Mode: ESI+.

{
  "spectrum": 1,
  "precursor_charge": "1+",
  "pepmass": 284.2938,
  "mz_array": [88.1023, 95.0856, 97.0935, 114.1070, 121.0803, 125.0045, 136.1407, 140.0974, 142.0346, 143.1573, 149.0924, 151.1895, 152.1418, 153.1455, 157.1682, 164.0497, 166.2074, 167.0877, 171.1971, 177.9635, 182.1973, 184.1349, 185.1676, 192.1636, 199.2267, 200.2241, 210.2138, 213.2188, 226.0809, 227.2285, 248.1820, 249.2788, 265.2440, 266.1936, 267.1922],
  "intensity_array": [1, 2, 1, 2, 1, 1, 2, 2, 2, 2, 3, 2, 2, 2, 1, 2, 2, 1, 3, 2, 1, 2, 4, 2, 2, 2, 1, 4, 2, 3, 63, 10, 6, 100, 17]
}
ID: Best ion formula, uncertain: C18H38NO+. Retention time: 2871 s.

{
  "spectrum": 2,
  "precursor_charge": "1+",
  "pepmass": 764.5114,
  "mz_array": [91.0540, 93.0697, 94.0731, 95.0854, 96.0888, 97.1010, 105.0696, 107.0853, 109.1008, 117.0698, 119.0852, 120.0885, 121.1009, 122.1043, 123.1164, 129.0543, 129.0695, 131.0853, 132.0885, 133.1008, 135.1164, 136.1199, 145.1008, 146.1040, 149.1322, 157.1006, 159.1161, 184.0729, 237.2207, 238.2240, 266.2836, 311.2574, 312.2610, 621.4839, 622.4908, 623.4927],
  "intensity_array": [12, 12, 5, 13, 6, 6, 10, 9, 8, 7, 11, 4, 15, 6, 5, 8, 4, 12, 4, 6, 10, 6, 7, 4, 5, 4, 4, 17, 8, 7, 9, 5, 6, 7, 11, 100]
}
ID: Neutral losses: C2H8NO4P to 623.4927. Low-mass fragments fit 145.1008 C11H13+, 135.1164 C10H15+, 133.1008 C10H13+, 131.0853 C10H11+, 129.0543 C6H9O3+, 121.1009 C9H13+, 119.0852 C9H11+, 117.0698 C9H9+, 109.1008 C8H13+, 107.0853 C8H11+, 105.0696 C8H9+, 97.1010 C7H13+, 95.0854 C7H11+, 93.0697 C7H9+, 91.0540 C7H7+. Retention time: 2884 s.

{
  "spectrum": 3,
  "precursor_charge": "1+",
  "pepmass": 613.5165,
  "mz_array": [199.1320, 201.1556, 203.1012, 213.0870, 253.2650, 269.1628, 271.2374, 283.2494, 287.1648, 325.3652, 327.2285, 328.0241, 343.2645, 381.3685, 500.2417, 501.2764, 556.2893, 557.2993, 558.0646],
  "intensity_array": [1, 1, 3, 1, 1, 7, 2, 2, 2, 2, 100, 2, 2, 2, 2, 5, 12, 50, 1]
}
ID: Best ion formula, uncertain: C40H69O4+. A better scan would help confirm this. Much of the strong signal is not assigned to this ion. Retention time: 2865 s.

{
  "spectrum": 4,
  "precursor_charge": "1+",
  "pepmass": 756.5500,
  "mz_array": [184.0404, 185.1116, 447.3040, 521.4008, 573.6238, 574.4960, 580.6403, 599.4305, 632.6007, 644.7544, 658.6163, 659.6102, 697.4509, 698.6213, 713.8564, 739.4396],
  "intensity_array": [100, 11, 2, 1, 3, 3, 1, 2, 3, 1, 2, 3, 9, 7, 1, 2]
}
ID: Best ion formula, uncertain: C42H79NO8P+. A better scan would help confirm this. Retention time: 2873 s.

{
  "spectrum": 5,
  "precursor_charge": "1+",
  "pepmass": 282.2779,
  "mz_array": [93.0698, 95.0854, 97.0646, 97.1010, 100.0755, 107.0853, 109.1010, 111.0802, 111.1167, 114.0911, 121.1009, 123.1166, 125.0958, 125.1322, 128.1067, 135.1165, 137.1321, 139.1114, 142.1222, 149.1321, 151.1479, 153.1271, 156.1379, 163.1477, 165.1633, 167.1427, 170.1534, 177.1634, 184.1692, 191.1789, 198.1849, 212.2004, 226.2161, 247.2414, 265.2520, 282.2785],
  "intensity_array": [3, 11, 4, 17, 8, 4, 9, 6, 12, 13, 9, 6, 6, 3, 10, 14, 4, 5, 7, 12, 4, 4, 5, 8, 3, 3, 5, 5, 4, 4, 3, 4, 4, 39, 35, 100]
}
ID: A weak lead: FA 18:1 amide, C18H35NO, [M+H]+. Confidence 0.50. Retention time: 2870 s.
Peaks: 282.2785 C18H36NO+ precursor | 265.2520 C18H33O+ | 247.2414 C18H31+ | 226.2161 C14H28NO+ | 212.2004 C13H26NO+ | 198.1849 C12H24NO+ | 184.1692 C11H22NO+ | 170.1534 C10H20NO+ | 167.1427 C11H19O+ | 165.1633 C12H21+ | 156.1379 C9H18NO+ | 153.1271 C10H17O+ | 151.1479 C11H19+ | 149.1321 C11H17+ | 142.1222 C8H16NO+ | 139.1114 C9H15O+ | 137.1321 C10H17+ | 135.1165 C10H15+ | 128.1067 C7H14NO+ | 125.1322 C9H17+ | 125.0958 C8H13O+ | 123.1166 C9H15+ | 121.1009 C9H13+ | 114.0911 C6H12NO+ | 111.1167 C8H15+ | 111.0802 C7H11O+ | 109.1010 C8H13+ | 107.0853 C8H11+ | 100.0755 C5H10NO+ | 97.1010 C7H13+ | 97.0646 C6H9O+ | 95.0854 C7H11+ | 93.0698 C7H9+

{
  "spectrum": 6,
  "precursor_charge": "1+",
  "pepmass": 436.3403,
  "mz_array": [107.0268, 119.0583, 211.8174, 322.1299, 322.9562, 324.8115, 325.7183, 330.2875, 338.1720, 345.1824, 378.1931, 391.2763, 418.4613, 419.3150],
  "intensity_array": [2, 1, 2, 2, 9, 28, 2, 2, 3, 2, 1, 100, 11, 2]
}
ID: Best ion formula, uncertain: C26H46NO4+. A better scan would help confirm this. Much of the strong signal is not assigned to this ion. Retention time: 2892 s.

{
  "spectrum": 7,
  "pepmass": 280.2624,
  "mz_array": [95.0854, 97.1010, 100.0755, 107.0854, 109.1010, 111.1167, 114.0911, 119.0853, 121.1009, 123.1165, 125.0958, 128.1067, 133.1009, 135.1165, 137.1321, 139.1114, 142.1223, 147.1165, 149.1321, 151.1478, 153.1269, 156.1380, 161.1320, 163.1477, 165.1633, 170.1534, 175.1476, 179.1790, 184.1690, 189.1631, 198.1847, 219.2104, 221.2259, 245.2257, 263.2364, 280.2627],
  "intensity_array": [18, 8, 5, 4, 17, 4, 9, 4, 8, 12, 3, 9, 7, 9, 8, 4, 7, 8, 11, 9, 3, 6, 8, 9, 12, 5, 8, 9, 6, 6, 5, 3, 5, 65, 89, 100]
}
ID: Probably FA 18:2 amide, C18H33NO, as [M+H]+. Confidence 0.74. Retention time: 2860 s.
Peaks: 280.2627 C18H34NO+ precursor | 263.2364 C18H31O+ | 245.2257 C18H29+ | 221.2259 C16H29+ | 198.1847 C12H24NO+ | 184.1690 C11H22NO+ | 179.1790 C13H23+ | 170.1534 C10H20NO+ | 165.1633 C12H21+ | 163.1477 C12H19+ | 156.1380 C9H18NO+ | 151.1478 C11H19+ | 149.1321 C11H17+ | 147.1165 C11H15+ | 142.1223 C8H16NO+ | 137.1321 C10H17+ | 135.1165 C10H15+ | 133.1009 C10H13+ | 128.1067 C7H14NO+ | 123.1165 C9H15+ | 121.1009 C9H13+ | 119.0853 C9H11+ | 114.0911 C6H12NO+ | 111.1167 C8H15+ | 109.1010 C8H13+ | 107.0854 C8H11+ | 100.0755 C5H10NO+ | 97.1010 C7H13+ | 95.0854 C7H11+

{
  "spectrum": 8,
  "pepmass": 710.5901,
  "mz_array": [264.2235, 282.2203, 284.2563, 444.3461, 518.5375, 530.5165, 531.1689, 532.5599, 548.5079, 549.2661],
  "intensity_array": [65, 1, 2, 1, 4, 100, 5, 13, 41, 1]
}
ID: Best ion formula, uncertain: C42H80NO7+. A better scan would help confirm this. Retention time: 2895 s.

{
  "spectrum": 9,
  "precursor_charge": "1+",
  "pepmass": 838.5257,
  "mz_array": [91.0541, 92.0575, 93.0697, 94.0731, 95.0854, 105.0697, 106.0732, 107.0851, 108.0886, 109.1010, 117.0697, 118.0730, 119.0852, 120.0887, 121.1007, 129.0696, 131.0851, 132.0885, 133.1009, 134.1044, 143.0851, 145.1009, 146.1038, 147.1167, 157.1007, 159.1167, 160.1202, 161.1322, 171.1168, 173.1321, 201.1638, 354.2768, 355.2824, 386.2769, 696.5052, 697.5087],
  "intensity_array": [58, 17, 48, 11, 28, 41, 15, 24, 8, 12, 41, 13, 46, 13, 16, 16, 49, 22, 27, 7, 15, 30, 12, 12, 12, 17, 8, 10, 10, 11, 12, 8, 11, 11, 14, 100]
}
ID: Neutral losses: C2H8NO4P to 697.5087. Low-mass fragments fit 173.1321 C13H17+, 171.1168 C13H15+, 161.1322 C12H17+, 159.1167 C12H15+, 157.1007 C12H13+, 147.1167 C11H15+, 145.1009 C11H13+, 143.0851 C11H11+, 133.1009 C10H13+, 131.0851 C10H11+, 129.0696 C10H9+, 121.1007 C9H13+, 119.0852 C9H11+, 117.0697 C9H9+, 109.1010 C8H13+, 107.0851 C8H11+, 105.0697 C8H9+, 95.0854 C7H11+, 93.0697 C7H9+, 91.0541 C7H7+. Retention time: 2852 s.

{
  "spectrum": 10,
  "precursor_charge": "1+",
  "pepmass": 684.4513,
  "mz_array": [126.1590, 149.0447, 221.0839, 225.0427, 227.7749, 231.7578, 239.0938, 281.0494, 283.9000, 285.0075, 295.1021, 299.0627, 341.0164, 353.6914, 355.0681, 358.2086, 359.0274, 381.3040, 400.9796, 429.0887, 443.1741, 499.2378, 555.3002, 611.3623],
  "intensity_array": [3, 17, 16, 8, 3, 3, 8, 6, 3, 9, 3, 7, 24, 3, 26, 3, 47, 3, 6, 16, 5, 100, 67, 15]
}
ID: Reads as siloxane background ion. Confidence 0.95. Retention time: 2855 s.

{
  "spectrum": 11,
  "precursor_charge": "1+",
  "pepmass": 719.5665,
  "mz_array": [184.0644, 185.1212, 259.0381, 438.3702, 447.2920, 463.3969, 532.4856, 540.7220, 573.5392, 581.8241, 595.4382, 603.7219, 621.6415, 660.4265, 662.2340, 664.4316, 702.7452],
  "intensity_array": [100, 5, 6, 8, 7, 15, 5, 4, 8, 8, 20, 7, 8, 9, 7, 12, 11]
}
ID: Best ion formula, uncertain: C39H80N2O7P+. A better scan would help confirm this. Confidence 0.74. Retention time: 2866 s.
Peaks: 532.4856 C31H67NO3P+ | 438.3702 C23H53NO4P+

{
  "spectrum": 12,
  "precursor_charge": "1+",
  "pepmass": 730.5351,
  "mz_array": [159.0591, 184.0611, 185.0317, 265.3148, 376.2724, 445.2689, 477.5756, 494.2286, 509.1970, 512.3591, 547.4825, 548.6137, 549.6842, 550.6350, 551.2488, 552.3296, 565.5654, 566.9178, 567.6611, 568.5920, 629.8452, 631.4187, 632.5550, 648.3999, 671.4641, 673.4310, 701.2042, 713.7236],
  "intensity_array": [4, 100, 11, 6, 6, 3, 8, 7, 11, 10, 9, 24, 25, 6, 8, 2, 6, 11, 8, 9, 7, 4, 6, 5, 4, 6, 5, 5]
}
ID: The ion is C40H77NO8P+. A better scan would help confirm this. Retention time: 2849 s.

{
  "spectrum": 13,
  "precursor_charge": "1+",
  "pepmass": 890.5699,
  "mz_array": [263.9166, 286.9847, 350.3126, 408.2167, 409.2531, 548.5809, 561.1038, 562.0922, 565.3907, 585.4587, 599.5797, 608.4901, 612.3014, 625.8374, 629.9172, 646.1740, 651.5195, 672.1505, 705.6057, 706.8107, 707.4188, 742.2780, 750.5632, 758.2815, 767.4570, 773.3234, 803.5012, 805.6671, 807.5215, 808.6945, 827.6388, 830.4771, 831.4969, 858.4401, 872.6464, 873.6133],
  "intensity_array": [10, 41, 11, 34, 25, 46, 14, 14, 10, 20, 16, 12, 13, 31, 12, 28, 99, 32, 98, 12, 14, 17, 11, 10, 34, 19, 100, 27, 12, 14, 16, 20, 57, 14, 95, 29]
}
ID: Best ion formula, uncertain: C46H85NO13P+. This ion alone may not settle the call. Retention time: 2859 s.

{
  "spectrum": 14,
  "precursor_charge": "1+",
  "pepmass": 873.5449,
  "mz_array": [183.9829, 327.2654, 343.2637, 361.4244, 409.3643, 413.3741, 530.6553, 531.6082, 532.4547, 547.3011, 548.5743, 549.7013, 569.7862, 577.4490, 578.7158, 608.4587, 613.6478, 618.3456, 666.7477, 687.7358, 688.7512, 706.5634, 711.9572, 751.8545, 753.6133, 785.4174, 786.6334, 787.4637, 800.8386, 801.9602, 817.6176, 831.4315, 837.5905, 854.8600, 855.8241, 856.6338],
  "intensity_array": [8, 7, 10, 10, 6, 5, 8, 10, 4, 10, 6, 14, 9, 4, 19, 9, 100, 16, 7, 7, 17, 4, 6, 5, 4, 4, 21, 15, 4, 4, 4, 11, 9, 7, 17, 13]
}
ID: Best ion formula, uncertain: C46H82O13P+. A better scan would help confirm this. Much of the strong signal is not assigned to this ion. Retention time: 2867 s.

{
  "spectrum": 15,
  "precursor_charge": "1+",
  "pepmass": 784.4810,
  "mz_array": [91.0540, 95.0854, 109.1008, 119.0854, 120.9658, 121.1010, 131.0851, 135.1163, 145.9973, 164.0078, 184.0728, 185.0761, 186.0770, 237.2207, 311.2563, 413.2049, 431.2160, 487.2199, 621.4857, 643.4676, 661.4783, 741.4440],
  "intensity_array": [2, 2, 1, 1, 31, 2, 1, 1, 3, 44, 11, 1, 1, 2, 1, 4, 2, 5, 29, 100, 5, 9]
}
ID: Best ion formula, uncertain: C43H72NNaO8P+. Likely class: Glycerophospholipids. Confidence 0.64. Retention time: 2889 s.
Peaks: 741.4440 C41H67NaO8P+ | 643.4676 C41H64NaO4+ | 487.2199 C25H37NaO6P+ | 413.2049 C19H35NaO6P+ | 164.0078 C2H8NNaO4P+

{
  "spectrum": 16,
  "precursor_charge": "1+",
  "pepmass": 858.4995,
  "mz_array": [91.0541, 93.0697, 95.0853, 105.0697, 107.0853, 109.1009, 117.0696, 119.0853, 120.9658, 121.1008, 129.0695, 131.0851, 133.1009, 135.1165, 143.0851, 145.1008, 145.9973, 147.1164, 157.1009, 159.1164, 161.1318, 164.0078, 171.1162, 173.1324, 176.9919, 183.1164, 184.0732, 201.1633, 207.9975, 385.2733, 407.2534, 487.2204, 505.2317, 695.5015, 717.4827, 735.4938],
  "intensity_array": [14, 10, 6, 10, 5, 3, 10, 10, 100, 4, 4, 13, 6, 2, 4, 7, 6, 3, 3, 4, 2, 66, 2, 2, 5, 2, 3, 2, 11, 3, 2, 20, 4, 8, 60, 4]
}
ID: Best ion formula, uncertain: C49H74NNaO8P+. Likely class: Glycerophospholipids. Confidence 0.80. Retention time: 2860 s.
Peaks: 717.4827 C47H66NaO4+ | 487.2204 C25H37NaO6P+ | 207.9975 C3H8NNaO6P+ | 176.9919 C3H7NaO5P+ | 164.0078 C2H8NNaO4P+ | 159.1164 C12H15+ | 145.9973 C2H6NNaO3P+ | 145.1008 C11H13+ | 133.1009 C10H13+ | 131.0851 C10H11+ | 129.0695 C10H9+ | 121.1008 C9H13+ | 119.0853 C9H11+ | 117.0696 C9H9+ | 107.0853 C8H11+ | 105.0697 C8H9+ | 95.0853 C7H11+ | 93.0697 C7H9+ | 91.0541 C7H7+

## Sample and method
Species: Mus musculus
Instrument: LTQ Orbitrap Velos
Preparation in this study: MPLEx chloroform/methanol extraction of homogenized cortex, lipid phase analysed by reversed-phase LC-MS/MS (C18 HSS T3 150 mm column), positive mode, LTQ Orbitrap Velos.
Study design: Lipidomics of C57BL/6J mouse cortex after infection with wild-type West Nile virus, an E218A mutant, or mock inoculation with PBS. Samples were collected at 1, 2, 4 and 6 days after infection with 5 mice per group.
Sample: method: LC-MS/MS lipidomics, positive mode, C18 150 mm; time: 4 days; material: brain cortex; strain: C57BL/6J; treatment: wild-type West Nile virus; extract: MPLEx chloroform/methanol, lipid phase
Project: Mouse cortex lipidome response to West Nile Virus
Keywords: omics, lipidomics, WNV
Repository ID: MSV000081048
